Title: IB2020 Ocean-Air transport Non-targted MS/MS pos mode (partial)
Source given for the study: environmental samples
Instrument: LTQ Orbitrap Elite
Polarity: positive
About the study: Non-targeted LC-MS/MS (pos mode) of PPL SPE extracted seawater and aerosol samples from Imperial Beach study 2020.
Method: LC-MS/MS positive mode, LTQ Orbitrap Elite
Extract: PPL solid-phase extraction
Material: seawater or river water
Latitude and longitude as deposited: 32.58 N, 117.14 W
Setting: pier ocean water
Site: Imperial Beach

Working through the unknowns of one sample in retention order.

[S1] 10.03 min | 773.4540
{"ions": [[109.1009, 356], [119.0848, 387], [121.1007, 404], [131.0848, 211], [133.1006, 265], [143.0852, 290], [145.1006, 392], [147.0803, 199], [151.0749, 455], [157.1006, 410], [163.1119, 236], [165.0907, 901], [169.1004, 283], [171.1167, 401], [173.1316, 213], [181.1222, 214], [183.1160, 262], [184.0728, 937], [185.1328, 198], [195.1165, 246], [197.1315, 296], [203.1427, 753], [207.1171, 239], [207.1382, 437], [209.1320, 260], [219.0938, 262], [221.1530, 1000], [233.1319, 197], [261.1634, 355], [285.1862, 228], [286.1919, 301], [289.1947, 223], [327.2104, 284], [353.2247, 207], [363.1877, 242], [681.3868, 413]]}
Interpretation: By mass alone: 173.1316 C13H17+, 169.1004 C13H13+, 165.0907 C10H13O2+, 157.1006 C12H13+, 151.0749 C9H11O2+, 145.1006 C11H13+, 143.0852 C11H11+, 133.1006 C10H13+, 131.0848 C10H11+, 121.1007 C9H13+, 119.0848 C9H11+, 109.1009 C8H13+.

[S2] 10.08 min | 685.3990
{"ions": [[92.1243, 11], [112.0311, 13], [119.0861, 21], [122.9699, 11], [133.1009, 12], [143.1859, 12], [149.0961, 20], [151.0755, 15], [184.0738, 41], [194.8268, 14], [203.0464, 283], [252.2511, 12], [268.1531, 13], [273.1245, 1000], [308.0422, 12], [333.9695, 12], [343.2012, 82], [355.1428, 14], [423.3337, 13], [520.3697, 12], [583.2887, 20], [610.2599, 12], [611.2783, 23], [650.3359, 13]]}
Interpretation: Ion C36H63O8P2+, likely [2M+H]+ of C18H31O4P; structure open. This ion alone may not settle the call. Estimated probability 0.77.
Peak assignments: m/z 203.0464 C8H12O4P+; m/z 273.1245 C13H22O4P+; m/z 343.2012 C18H32O4P+

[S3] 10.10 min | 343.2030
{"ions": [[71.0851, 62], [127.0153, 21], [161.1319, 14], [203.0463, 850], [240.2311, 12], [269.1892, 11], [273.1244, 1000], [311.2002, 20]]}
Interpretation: Ion C18H32O4P+, likely [M+H]+ of C18H31O4P; structure open. Likely class: Organic phosphoric acids and derivatives. Estimated probability 0.89.
Candidates for C18H31O4P [M+H]+, with the chance of each: CCC(C)(C)c1ccc(OP(=O)(OC)OC)c(C(C)(C)CC)c1 (in silico): 20%; something else: 80%
Peak assignments: m/z 71.0851 C5H11+; m/z 203.0463 C8H12O4P+; m/z 273.1244 C13H22O4P+ (loss of C5H10)

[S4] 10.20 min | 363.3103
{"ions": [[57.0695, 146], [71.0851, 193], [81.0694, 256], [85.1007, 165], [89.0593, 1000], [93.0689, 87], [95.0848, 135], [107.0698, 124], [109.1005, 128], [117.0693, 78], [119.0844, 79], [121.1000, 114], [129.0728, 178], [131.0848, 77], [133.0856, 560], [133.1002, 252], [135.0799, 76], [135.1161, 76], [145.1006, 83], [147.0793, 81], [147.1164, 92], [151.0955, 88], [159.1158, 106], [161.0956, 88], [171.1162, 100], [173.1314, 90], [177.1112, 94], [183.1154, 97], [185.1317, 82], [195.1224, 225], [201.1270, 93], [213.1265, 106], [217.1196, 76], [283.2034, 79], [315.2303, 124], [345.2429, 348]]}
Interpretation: Likely 3,6,9,12-Tetraoxatetracosan-1-ol, CCCCCCCCCCCCOCCOCCOCCOCCO or a close isomer (C20H42O5, [M+H]+). Likely class: Organooxygen compounds. Estimated probability 0.73.
Candidates for C20H42O5 [M+H]+, with the chance of each: 3,6,9,12-Tetraoxatetracosan-1-ol, CCCCCCCCCCCCOCCOCCOCCOCCO: 21%; something else: 79%
Peak assignments: m/z 57.0695 C4H9+; m/z 71.0851 C5H11+; m/z 81.0694 C6H9+; m/z 85.1007 C6H13+; m/z 93.0689 C7H9+; m/z 95.0848 C7H11+; m/z 107.0698 C4H11O3+; m/z 109.1005 C8H13+; m/z 117.0693 C9H9+; m/z 119.0844 C9H11+; m/z 121.1000 C9H13+; m/z 131.0848 C10H11+; m/z 133.1002 C10H13+; m/z 135.0799 C9H11O+; m/z 135.1161 C10H15+; m/z 145.1006 C11H13+; m/z 147.1164 C11H15+; m/z 151.0955 C6H15O4+; m/z 159.1158 C12H15+; m/z 173.1314 C13H17+; m/z 195.1224 C8H19O5+

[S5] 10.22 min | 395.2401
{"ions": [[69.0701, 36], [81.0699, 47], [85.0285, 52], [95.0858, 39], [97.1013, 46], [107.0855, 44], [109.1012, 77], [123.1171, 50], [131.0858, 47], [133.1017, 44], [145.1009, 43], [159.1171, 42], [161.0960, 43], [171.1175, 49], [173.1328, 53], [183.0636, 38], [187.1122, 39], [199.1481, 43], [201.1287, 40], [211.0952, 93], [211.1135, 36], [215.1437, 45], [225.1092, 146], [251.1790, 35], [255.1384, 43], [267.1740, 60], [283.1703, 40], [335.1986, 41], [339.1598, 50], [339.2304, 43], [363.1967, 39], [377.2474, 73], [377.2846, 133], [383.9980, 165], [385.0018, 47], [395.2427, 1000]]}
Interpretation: By mass alone: 145.1009 C11H13+, 107.0855 C8H11+, 85.0285 C4H5O2+, 81.0699 C6H9+, 69.0701 C5H9+.

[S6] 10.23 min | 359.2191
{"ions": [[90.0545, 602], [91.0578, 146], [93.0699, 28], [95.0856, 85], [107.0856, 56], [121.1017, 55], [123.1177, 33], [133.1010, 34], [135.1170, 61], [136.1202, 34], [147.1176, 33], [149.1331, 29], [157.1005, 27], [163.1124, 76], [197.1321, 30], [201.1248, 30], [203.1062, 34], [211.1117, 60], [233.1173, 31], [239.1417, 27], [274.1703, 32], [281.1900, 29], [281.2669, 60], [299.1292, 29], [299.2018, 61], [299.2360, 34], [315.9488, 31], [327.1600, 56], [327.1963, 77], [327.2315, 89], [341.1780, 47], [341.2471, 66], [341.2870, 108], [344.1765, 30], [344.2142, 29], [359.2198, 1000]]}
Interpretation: Ion formula probably C20H32NaO4+.

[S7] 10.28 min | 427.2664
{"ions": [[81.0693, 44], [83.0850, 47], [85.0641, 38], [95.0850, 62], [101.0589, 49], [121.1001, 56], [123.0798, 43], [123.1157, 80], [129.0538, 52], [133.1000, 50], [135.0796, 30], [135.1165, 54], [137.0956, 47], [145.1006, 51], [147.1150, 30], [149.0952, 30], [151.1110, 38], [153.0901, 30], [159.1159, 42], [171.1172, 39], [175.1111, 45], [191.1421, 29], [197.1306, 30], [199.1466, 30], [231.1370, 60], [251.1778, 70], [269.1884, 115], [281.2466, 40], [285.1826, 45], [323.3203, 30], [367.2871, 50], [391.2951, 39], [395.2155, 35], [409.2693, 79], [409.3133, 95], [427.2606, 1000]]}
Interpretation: By mass alone: 159.1159 C12H15+, 151.1110 C10H15O+, 149.0952 C10H13O+, 145.1006 C11H13+, 137.0956 C9H13O+, 135.1165 C10H15+, 135.0796 C9H11O+, 129.0538 C6H9O3+, 123.0798 C8H11O+, 101.0589 C5H9O2+, 95.0850 C7H11+, 85.0641 C5H9O+, 83.0850 C6H11+, 81.0693 C6H9+.

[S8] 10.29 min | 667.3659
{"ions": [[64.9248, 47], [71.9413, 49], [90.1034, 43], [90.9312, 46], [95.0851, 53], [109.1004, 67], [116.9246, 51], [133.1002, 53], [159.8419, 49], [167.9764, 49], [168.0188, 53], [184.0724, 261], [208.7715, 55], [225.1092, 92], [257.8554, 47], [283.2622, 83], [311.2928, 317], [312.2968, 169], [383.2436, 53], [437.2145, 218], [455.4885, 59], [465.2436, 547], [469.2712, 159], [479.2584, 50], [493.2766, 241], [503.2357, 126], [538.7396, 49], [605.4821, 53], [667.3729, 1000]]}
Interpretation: By mass alone: 133.1002 C10H13+, 109.1004 C8H13+, 95.0851 C7H11+.

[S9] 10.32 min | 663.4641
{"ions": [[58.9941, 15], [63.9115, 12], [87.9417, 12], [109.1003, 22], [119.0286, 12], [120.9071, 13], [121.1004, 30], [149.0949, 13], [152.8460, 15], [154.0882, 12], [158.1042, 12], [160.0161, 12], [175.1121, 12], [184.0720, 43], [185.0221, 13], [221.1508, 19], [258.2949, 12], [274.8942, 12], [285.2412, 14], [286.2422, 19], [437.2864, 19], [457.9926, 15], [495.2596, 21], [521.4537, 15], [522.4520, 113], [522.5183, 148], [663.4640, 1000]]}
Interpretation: The ion is C33H68NaO11+. This ion alone may not settle the call.

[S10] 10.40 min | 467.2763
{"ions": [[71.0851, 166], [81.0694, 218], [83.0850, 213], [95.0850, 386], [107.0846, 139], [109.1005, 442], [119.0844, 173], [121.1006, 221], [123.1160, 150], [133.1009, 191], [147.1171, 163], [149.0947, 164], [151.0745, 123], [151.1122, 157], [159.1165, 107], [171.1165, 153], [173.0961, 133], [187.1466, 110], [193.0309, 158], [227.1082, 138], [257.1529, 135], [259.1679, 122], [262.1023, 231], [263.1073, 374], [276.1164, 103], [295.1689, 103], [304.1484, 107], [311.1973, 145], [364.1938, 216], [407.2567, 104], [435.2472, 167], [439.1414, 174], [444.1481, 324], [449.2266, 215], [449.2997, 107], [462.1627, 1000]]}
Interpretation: By mass alone: 171.1165 C13H15+, 159.1165 C12H15+, 133.1009 C10H13+, 123.1160 C9H15+, 121.1006 C9H13+, 109.1005 C8H13+, 107.0846 C8H11+, 95.0850 C7H11+, 83.0850 C6H11+, 81.0694 C6H9+, 71.0851 C5H11+.

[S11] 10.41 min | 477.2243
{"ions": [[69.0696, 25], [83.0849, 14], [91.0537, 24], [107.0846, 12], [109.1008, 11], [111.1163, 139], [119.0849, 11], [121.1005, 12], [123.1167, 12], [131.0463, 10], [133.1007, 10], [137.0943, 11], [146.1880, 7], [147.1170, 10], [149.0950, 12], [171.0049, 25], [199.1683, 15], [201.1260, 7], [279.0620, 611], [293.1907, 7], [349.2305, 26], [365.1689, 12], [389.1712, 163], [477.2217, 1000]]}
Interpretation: [M+Na]+ of C27H34O6; a weak lead is CC(C)C(=O)OCC(C)(C)C(OC(=O)c1ccccc1C(=O)OCc1ccccc1)C(C)C or something close to it. Likely class: Benzene and substituted derivatives. Estimated probability 0.54.
Candidates for C27H34O6 [M+Na]+, with the chance of each: CC(C)C(=O)OCC(C)(C)C(OC(=O)c1ccccc1C(=O)OCc1ccccc1)C(C)C: 54%; CCCC(=O)OCC(C)(C)C(OC(=O)c1ccccc1C(=O)OCc1ccccc1)C(C)C: 8%; CC(C)C(=O)OC(C(C)C)C(C)(C)COC(=O)c1ccccc1C(=O)OCc1ccccc1 (in silico): 3%; something else: 35%
Peak assignments: m/z 69.0696 C5H9+; m/z 111.1163 C8H15+; m/z 279.0620 C15H12NaO4+; m/z 389.1712 C23H26NaO4+ (loss of C4H8O2); m/z 477.2217 C27H34NaO6+ precursor

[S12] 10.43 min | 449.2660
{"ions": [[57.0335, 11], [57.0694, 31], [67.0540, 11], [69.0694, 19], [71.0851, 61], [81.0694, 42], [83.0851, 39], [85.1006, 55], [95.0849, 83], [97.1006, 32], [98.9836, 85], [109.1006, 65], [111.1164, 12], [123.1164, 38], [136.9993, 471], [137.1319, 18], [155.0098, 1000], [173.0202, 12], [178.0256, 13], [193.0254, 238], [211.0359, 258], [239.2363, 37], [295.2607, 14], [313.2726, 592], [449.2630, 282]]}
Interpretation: Formula candidates: C22H42O7P+ (score 0.47, explains 98%). By mass alone: 109.1006 C8H13+, 95.0849 C7H11+, 85.1006 C6H13+, 71.0851 C5H11+.

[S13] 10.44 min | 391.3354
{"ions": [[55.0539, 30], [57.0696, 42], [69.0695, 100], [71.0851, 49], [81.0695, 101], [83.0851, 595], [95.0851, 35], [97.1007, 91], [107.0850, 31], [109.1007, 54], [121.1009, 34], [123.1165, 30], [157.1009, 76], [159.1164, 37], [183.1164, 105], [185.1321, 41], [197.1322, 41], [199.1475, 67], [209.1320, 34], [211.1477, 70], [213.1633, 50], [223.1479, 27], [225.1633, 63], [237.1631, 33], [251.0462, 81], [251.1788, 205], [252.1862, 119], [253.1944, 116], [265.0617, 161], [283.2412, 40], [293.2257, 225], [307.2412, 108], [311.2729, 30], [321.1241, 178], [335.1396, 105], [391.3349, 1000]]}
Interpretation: Ion formula probably C29H43+. Estimated probability 0.77.
Peak assignments: m/z 55.0539 C4H7+; m/z 57.0696 C4H9+; m/z 69.0695 C5H9+; m/z 71.0851 C5H11+; m/z 81.0695 C6H9+; m/z 83.0851 C6H11+; m/z 95.0851 C7H11+; m/z 97.1007 C7H13+; m/z 107.0850 C8H11+; m/z 109.1007 C8H13+; m/z 121.1009 C9H13+; m/z 123.1165 C9H15+; m/z 157.1009 C12H13+; m/z 159.1164 C12H15+; m/z 183.1164 C14H15+; m/z 185.1321 C14H17+; m/z 197.1322 C15H17+; m/z 199.1475 C15H19+; m/z 209.1320 C16H17+; m/z 211.1477 C16H19+; m/z 213.1633 C16H21+; m/z 223.1479 C17H19+; m/z 225.1633 C17H21+; m/z 237.1631 C18H21+; m/z 251.1788 C19H23+; m/z 252.1862 C19H24+•; m/z 253.1944 C19H25+; m/z 283.2412 C21H31+; m/z 293.2257 C22H29+ (loss of C7H14); m/z 307.2412 C23H31+ (loss of C6H12); m/z 311.2729 C23H35+ (loss of C6H8); m/z 391.3349 C29H43+ precursor

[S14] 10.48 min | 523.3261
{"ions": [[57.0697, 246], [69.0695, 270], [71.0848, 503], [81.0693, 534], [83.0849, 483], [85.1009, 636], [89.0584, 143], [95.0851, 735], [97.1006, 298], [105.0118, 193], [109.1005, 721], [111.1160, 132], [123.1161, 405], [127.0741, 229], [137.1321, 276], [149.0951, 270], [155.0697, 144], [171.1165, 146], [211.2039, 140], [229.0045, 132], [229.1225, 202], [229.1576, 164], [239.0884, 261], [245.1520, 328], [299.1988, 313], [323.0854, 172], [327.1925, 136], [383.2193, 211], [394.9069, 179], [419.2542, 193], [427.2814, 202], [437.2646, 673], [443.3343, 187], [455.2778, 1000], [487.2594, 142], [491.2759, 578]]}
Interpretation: Ion formula probably C29H47O8+. Estimated probability 0.82.
Peak assignments: m/z 57.0697 C4H9+; m/z 69.0695 C5H9+; m/z 71.0848 C5H11+; m/z 81.0693 C6H9+; m/z 83.0849 C6H11+; m/z 85.1009 C6H13+; m/z 95.0851 C7H11+; m/z 97.1006 C7H13+; m/z 109.1005 C8H13+; m/z 111.1160 C8H15+; m/z 123.1161 C9H15+; m/z 127.0741 C7H11O2+; m/z 137.1321 C10H17+; m/z 149.0951 C10H13O+; m/z 155.0697 C8H11O3+; m/z 171.1165 C13H15+; m/z 211.2039 C14H27O+; m/z 229.1576 C16H21O+; m/z 245.1520 C16H21O2+; m/z 299.1988 C20H27O2+; m/z 427.2814 C27H39O4+ (loss of C2H8O4); m/z 455.2778 C28H39O5+ (loss of CH8O3)

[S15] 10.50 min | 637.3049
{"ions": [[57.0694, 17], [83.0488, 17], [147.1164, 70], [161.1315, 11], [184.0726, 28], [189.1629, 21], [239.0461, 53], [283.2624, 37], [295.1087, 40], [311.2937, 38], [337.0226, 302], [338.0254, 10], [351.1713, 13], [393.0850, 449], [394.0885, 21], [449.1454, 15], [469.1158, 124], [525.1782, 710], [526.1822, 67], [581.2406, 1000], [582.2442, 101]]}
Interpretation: Ion formula probably C33H51O8P2+. Estimated probability 0.58.
Candidates for C33H50O8P2 [M+H]+, with the chance of each: CC(C)(C)c1ccc(OP2(=O)OCC3(CO2)COP(=O)(Oc2ccc(C(C)(C)C)cc2C(C)(C)C)OC3)c(C(C)(C)C)c1: 47%; something else: 53%
Peak assignments: m/z 147.1164 C11H15+; m/z 239.0461 C11H12O4P+; m/z 295.1087 C15H20O4P+; m/z 337.0226 C11H15O8P2+; m/z 393.0850 C15H23O8P2+; m/z 469.1158 C21H27O8P2+; m/z 525.1782 C25H35O8P2+; m/z 581.2406 C29H43O8P2+ (loss of C4H8)

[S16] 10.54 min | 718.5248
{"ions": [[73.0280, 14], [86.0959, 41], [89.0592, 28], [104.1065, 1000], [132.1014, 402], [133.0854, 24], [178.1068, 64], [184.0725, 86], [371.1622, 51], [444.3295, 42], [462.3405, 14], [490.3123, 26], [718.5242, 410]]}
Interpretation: Ion formula probably C42H72NO8+.
Peak assignments: m/z 86.0959 C5H12N+; m/z 104.1065 C5H14NO+; m/z 132.1014 C6H14NO2+; m/z 178.1068 C7H16NO4+; m/z 371.1622 C25H23O3+; m/z 444.3295 C24H46NO6+; m/z 718.5242 C42H72NO8+ precursor
